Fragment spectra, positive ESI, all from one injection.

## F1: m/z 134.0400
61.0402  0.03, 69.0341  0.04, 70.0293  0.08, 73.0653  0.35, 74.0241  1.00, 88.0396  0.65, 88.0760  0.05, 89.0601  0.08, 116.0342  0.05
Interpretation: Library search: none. No confident formula. By mass alone: 89.0601 C4H9O2+, 73.0653 C4H9O+, 70.0293 C3H4NO+. RT 90 s.

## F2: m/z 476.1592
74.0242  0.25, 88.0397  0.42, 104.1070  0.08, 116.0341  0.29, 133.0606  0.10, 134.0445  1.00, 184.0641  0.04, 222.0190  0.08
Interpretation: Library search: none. Tentative formulas, best first: C29H22N3O4+ (79% of fragment height). By mass alone: 116.0341 C4H6NO3+, 104.1070 C5H14NO+, 88.0397 C3H6NO2+, 74.0242 C2H4NO2+. RT 91 s.

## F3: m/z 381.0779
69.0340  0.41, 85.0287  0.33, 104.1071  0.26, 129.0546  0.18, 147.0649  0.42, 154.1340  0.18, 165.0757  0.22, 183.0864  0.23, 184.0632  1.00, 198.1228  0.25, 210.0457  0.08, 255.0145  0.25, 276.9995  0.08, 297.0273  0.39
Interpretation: Best ion formula, uncertain: C12H22KO11+. This ion alone may not settle the call. RT 92 s.

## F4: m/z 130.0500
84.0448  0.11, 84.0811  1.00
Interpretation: Ion C5H8NO3+, likely [M+H]+ of C5H7NO3; structure open. Much of the strong signal is not assigned to this ion. RT 93 s.

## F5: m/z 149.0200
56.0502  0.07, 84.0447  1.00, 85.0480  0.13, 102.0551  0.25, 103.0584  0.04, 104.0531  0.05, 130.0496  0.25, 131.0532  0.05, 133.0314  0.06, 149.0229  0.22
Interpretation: Best ion formula, uncertain: C6H6NaO3+. This ion alone may not settle the call. Much of the strong signal is not assigned to this ion. RT 93 s.

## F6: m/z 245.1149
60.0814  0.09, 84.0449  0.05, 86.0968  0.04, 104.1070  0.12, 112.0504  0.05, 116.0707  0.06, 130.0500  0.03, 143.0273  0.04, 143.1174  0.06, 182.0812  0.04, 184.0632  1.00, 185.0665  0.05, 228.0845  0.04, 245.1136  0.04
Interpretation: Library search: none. Tentative formulas, best first: C9H18N4O2P+ (60% of fragment height). By mass alone: 116.0707 C5H10NO2+, 104.1070 C5H14NO+. RT 93 s.

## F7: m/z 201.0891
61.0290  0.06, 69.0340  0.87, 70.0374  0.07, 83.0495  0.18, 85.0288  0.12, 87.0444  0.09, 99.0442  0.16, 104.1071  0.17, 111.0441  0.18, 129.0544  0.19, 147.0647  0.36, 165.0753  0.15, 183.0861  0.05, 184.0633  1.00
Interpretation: Best ion formula, uncertain: C8H13N2O4+. (p = 0.79). RT 94 s.
Assigned peaks: m/z 147.0647 C6H11O4+ (loss of C2H2N2) | m/z 129.0544 C6H9O3+ (loss of C2H4N2O) | m/z 111.0441 C6H7O2+ (loss of C2H6N2O2) | m/z 99.0442 C5H7O2+ (loss of C3H6N2O2) | m/z 87.0444 C4H7O2+ (loss of C4H6N2O2) | m/z 85.0288 C4H5O2+ (loss of C4H8N2O2) | m/z 83.0495 C5H7O+ (loss of C3H6N2O3) | m/z 69.0340 C4H5O+ (loss of C4H8N2O3) | m/z 61.0290 C2H5O2+ (loss of C6H8N2O2)

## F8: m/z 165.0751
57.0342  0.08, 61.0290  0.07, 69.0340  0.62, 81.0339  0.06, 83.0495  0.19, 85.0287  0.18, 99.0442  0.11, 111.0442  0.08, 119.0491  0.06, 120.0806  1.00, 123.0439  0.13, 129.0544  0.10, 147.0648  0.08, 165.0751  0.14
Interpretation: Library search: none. No confident formula. By mass alone: 99.0442 C5H7O2+, 61.0290 C2H5O2+. RT 95 s.

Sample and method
Organisms in the study include: Bacteria, Fungi
Instrument: Q Exactive Plus
Setting: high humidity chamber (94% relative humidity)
Material: building material coupon swab
Project: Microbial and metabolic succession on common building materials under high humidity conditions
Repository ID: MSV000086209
